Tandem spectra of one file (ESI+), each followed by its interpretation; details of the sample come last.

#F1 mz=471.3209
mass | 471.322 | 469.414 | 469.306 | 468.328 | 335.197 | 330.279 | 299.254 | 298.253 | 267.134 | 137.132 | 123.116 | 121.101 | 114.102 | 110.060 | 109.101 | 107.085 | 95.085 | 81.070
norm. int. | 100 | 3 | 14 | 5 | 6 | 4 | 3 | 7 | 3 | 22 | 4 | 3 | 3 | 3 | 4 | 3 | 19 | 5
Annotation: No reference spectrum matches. Formula candidates: C28H43N2O4+ 0.22. Small ions: 109.101 C8H13+, 107.085 C8H11+, 95.085 C7H11+, 81.070 C6H9+. tR 8.9 min.

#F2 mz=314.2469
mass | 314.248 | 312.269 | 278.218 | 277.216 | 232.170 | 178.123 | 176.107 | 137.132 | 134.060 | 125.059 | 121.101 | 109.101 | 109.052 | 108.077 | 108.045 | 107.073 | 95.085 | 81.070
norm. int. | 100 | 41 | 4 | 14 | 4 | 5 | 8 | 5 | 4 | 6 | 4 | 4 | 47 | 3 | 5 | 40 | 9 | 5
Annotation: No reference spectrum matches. No formula scored well. Small ions: 109.101 C8H13+, 95.085 C7H11+, 81.070 C6H9+. tR 8.9 min.

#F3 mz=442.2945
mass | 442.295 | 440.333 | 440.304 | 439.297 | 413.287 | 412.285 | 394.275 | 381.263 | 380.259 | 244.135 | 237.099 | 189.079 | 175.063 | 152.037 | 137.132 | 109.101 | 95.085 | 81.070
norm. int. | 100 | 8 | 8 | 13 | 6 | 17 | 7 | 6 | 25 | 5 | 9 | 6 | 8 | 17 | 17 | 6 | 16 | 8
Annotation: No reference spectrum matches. No formula scored well. Precursor loses CH2O to 412.285. Small ions: 109.101 C8H13+, 95.085 C7H11+, 81.070 C6H9+. tR 8.9 min.

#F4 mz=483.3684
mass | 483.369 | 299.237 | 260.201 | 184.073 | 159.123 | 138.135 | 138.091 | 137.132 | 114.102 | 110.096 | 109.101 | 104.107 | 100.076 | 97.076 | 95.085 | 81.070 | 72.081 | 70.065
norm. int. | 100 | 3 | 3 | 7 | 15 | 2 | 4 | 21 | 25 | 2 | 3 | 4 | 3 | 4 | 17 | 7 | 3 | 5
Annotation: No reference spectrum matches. Formula candidates: C29H47N4O2+ 0.24. Small ions: 110.096 C7H12N+, 109.101 C8H13+, 104.107 C5H14NO+, 97.076 C5H9N2+, 95.085 C7H11+, 81.070 C6H9+, 72.081 C4H10N+, 70.065 C4H8N+. Commonly read as 104.107 (choline), 70.065 (proline immonium), though other structures fit. tR 8.9 min.

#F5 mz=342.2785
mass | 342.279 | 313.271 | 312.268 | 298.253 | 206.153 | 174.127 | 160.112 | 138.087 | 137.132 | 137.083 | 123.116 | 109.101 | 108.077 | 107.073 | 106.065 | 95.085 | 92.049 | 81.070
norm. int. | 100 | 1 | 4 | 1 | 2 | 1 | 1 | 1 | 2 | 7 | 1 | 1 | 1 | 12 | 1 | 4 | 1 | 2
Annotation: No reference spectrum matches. Formula candidates: C23H36NO+ 0.69. The first would be C23H35NO as [M+H]+. Assuming C23H36NO+: fragment formulas: 312.268 C22H34N+, 298.253 C21H32N+, 206.153 C13H20NO+, 174.127 C12H16N+, 160.112 C11H14N+, 109.101 C8H13+, 106.065 C7H8N+, 95.085 C7H11+, 92.049 C6H6N+, 81.070 C6H9+. Precursor loses CH2O to 312.268. tR 9.0 min.

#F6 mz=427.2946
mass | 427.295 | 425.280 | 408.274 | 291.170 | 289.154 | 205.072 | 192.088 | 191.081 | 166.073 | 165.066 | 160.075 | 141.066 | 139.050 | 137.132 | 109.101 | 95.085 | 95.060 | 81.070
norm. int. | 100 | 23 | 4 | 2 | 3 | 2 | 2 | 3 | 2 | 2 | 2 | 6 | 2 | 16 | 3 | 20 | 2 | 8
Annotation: Tentative composition C26H39N2O3+. Confidence 0.65. tR 9.0 min.
Fragment ions: 81.070 C6H9+; 95.060 C5H7N2+; 95.085 C7H11+; 109.101 C8H13+; 139.050 C6H7N2O2+; 141.066 C6H9N2O2+; 160.075 C10H10NO+; 165.066 C8H9N2O2+; 191.081 C10H11N2O2+; 289.154 C16H21N2O3+; 291.170 C16H23N2O3+; 427.295 C26H39N2O3+ precursor

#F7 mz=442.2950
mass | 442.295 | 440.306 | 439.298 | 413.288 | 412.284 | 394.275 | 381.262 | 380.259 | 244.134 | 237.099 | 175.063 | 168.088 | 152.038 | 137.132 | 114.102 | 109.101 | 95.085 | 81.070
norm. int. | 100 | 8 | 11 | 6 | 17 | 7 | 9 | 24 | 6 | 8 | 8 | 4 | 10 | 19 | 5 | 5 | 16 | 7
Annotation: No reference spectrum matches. No formula scored well. Precursor loses CH2O to 412.284. Small ions: 109.101 C8H13+, 95.085 C7H11+, 81.070 C6H9+. tR 9.0 min.

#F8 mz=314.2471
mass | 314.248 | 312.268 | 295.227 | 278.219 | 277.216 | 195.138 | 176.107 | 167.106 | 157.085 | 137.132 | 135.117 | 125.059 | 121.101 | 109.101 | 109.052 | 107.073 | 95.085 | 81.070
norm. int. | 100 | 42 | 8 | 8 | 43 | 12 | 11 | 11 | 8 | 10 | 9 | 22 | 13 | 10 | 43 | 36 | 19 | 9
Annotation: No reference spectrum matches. No formula scored well. Small ions: 135.117 C10H15+, 95.085 C7H11+, 81.070 C6H9+. tR 9.0 min.

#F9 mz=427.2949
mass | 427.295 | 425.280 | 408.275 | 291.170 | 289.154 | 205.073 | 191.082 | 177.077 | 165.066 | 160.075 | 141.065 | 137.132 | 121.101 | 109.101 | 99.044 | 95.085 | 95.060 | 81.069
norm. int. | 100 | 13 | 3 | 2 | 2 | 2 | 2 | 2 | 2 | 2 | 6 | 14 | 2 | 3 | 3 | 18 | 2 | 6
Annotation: Tentative composition C26H39N2O3+. Confidence 0.65. tR 9.0 min.
Fragment ions: 81.069 C6H9+; 95.060 C5H7N2+; 95.085 C7H11+; 99.044 C5H7O2+; 109.101 C8H13+; 141.065 C6H9N2O2+; 160.075 C10H10NO+; 165.066 C8H9N2O2+; 191.082 C10H11N2O2+; 289.154 C16H21N2O3+; 291.170 C16H23N2O3+; 427.295 C26H39N2O3+ precursor

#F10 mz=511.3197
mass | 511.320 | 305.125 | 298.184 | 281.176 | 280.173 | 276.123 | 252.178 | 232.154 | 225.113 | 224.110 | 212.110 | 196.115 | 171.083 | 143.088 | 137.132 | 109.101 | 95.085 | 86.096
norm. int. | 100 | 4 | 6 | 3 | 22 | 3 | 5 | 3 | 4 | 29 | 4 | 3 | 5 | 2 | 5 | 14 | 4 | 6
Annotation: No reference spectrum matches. Formula candidates: C27H47N2O5S+ 0.30. Small ions: 109.101 C8H13+, 95.085 C7H11+, 86.096 C5H12N+. Commonly read as 86.096 (leucine or isoleucine immonium), though other structures fit. tR 9.0 min.

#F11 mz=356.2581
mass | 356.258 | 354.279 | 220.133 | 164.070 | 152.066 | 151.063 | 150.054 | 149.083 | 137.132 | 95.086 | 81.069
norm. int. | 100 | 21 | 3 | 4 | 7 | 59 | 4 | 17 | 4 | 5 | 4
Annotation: Likely formula C23H33NO2 ([M+H]+, ion C23H34NO2+). Confidence 0.80. tR 9.0 min.
Fragment ions: 81.069 C6H9+; 95.086 C7H11+; 150.054 C8H8NO2+; 164.070 C9H10NO2+; 220.133 C13H18NO2+; 356.258 C23H34NO2+ precursor

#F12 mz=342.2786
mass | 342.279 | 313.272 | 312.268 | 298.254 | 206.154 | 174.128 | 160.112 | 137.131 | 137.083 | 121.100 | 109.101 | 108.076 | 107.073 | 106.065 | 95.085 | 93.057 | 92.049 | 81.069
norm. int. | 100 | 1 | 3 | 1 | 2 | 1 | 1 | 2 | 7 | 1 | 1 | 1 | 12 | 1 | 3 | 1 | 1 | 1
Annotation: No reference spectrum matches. Formula candidates: C23H36NO+ 0.77. The first would be C23H35NO as [M+H]+. Assuming C23H36NO+: fragments: 312.268 C22H34N+, 298.254 C21H32N+, 206.154 C13H20NO+, 174.128 C12H16N+, 160.112 C11H14N+, 109.101 C8H13+, 106.065 C7H8N+, 95.085 C7H11+, 92.049 C6H6N+, 81.069 C6H9+. Precursor loses CH2O to 312.268. tR 9.0 min.

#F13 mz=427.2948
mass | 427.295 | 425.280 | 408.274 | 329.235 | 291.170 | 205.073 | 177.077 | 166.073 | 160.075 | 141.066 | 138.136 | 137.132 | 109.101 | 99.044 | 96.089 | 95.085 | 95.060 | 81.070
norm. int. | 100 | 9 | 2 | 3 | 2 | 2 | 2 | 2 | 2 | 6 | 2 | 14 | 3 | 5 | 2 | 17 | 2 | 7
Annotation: Tentative composition C26H39N2O3+. Confidence 0.65. tR 9.0 min.
Fragment ions: 81.070 C6H9+; 95.060 C5H7N2+; 95.085 C7H11+; 99.044 C5H7O2+; 109.101 C8H13+; 141.066 C6H9N2O2+; 160.075 C10H10NO+; 291.170 C16H23N2O3+; 427.295 C26H39N2O3+ precursor

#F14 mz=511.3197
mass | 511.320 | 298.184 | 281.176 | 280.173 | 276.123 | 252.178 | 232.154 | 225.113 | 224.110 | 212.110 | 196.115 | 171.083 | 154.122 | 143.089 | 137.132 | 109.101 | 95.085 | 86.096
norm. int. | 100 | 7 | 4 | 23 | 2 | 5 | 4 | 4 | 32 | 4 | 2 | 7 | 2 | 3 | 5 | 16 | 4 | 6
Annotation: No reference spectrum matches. Formula candidates: C27H47N2O5S+ 0.43. Small ions: 109.101 C8H13+, 95.085 C7H11+, 86.096 C5H12N+. Commonly read as 86.096 (leucine or isoleucine immonium), though other structures fit. tR 9.0 min.

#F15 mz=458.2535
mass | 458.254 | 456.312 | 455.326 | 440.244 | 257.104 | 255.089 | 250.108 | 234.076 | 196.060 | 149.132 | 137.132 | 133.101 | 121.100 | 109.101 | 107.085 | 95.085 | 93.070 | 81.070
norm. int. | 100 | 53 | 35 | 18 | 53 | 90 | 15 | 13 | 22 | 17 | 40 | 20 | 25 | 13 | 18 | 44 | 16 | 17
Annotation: Tentative composition C26H36NO6+. Confidence 0.65. tR 9.0 min.
Fragment ions: 81.070 C6H9+; 93.070 C7H9+; 95.085 C7H11+; 107.085 C8H11+; 109.101 C8H13+; 133.101 C10H13+; 149.132 C11H17+; 196.060 C9H10NO4+; 234.076 C12H12NO4+; 250.108 C13H16NO4+; 440.244 C26H34NO5+ loss of H2O; 458.254 C26H36NO6+ precursor

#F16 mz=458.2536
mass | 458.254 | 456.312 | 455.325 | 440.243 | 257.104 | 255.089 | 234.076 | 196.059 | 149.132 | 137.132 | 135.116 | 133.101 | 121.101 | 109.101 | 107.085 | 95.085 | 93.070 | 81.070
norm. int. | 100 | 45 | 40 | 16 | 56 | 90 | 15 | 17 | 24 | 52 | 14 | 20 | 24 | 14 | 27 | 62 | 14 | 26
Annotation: Tentative composition C26H36NO6+. Confidence 0.65. tR 9.1 min.
Fragment ions: 81.070 C6H9+; 93.070 C7H9+; 95.085 C7H11+; 107.085 C8H11+; 109.101 C8H13+; 133.101 C10H13+; 135.116 C10H15+; 149.132 C11H17+; 196.059 C9H10NO4+; 234.076 C12H12NO4+; 440.243 C26H34NO5+ loss of H2O; 458.254 C26H36NO6+ precursor

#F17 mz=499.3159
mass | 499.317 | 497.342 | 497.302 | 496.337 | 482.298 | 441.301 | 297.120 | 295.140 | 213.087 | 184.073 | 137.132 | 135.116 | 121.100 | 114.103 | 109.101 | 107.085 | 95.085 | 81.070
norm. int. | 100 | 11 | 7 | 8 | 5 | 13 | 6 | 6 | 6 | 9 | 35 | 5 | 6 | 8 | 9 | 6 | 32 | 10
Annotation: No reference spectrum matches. Formula candidates: C29H43N2O5+ 0.13. Small ions: 135.116 C10H15+, 109.101 C8H13+, 107.085 C8H11+, 95.085 C7H11+, 81.070 C6H9+. tR 9.1 min.

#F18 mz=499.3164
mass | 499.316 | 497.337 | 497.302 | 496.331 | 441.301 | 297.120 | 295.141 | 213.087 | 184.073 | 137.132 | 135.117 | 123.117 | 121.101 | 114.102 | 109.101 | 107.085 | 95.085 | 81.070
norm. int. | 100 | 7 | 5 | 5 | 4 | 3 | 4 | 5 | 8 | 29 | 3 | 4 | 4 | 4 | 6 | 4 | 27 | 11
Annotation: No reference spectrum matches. Formula candidates: C29H43N2O5+ 0.15. Small ions: 135.117 C10H15+, 109.101 C8H13+, 107.085 C8H11+, 95.085 C7H11+, 81.070 C6H9+. tR 9.1 min.

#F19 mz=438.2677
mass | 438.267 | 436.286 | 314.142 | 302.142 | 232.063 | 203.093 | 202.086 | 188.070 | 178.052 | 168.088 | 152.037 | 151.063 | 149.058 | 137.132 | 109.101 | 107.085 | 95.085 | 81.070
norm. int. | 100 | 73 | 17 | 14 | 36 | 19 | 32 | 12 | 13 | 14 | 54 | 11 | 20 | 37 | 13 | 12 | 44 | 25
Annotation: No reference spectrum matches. No formula scored well. Small ions: 109.101 C8H13+, 81.070 C6H9+. tR 9.1 min.

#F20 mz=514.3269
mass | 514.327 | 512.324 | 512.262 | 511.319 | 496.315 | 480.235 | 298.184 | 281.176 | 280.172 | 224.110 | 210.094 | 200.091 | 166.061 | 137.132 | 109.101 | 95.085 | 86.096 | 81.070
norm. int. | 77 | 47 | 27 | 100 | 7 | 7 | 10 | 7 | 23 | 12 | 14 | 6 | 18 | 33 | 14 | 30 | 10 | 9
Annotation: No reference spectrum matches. No formula scored well. Small ions: 109.101 C8H13+, 95.085 C7H11+, 86.096 C5H12N+, 81.070 C6H9+. tR 9.1 min.

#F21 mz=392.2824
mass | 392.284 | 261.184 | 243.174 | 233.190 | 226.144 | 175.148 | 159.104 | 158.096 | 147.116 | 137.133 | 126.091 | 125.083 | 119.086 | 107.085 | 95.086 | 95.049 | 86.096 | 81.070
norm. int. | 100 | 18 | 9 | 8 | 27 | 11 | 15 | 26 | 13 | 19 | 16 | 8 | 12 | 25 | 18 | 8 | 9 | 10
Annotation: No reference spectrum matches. No formula scored well. Small ions: 158.096 C11H12N+, 119.086 C9H11+, 107.085 C8H11+, 95.086 C7H11+, 86.096 C5H12N+, 81.070 C6H9+. Commonly read as 86.096 (leucine or isoleucine immonium), though other structures fit. tR 9.1 min.

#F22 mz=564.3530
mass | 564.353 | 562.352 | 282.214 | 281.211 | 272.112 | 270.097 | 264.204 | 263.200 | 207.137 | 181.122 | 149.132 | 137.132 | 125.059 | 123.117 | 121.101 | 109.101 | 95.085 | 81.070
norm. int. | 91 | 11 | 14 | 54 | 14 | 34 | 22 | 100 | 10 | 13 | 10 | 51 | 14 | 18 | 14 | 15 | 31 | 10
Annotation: Tentative composition C31H50NO8+. Confidence 0.65. tR 9.2 min.
Fragment ions: 81.070 C6H9+; 95.085 C7H11+; 109.101 C8H13+; 125.059 C7H9O2+; 149.132 C11H17+; 181.122 C11H17O2+; 207.137 C13H19O2+; 263.200 C17H27O2+; 270.097 C12H16NO6+; 272.112 C12H18NO6+; 281.211 C17H29O3+; 564.353 C31H50NO8+ precursor

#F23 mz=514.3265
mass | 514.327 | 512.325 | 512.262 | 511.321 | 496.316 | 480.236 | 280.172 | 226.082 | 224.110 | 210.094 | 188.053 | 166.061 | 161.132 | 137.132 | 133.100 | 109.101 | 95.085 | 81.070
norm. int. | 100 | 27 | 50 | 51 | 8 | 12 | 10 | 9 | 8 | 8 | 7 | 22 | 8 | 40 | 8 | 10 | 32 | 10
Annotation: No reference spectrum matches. No formula scored well. Precursor loses H2O to 496.316. Small ions: 161.132 C12H17+, 109.101 C8H13+, 95.085 C7H11+, 81.070 C6H9+. tR 9.2 min.

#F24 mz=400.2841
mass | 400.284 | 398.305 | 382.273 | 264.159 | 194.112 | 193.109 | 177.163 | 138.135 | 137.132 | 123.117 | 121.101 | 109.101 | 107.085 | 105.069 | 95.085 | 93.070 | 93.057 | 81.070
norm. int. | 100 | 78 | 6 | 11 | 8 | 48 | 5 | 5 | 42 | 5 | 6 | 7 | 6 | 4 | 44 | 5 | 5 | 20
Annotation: Tentative composition C25H38NO3+. The call may need more than this one scan. Confidence 0.57. tR 9.2 min.
Fragment ions: 81.070 C6H9+; 93.070 C7H9+; 95.085 C7H11+; 105.069 C8H9+; 107.085 C8H11+; 109.101 C8H13+; 177.163 C13H21+; 264.159 C15H22NO3+; 382.273 C25H36NO2+ loss of H2O; 400.284 C25H38NO3+ precursor

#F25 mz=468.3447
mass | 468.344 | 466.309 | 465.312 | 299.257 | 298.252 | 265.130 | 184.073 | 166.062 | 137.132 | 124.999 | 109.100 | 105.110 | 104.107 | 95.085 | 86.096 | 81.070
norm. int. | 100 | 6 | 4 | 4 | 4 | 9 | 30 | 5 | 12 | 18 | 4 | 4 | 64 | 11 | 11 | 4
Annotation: Likely the lipid LPC O-15:0 (C23H50NO6P, [M+H]+). Confidence 0.76. tR 9.2 min.
Fragment ions: 81.070 C6H9+; 86.096 C5H12N+; 95.085 C7H11+; 104.107 C5H14NO+; 109.100 C8H13+; 124.999 C2H6O4P+; 166.062 C5H13NO3P+; 184.073 C5H15NO4P+; 299.257 C18H35O3+; 468.344 C23H51NO6P+ precursor

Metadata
Sample origin: Dictyonella (sponge)
Method: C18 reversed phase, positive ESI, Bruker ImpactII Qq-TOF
Material: frozen sponge tissue
Setting: Solomon Islands
Extract: dichloromethane-methanol (1:1)
Study: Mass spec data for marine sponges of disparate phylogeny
Keywords: Marine sponge, Natural products
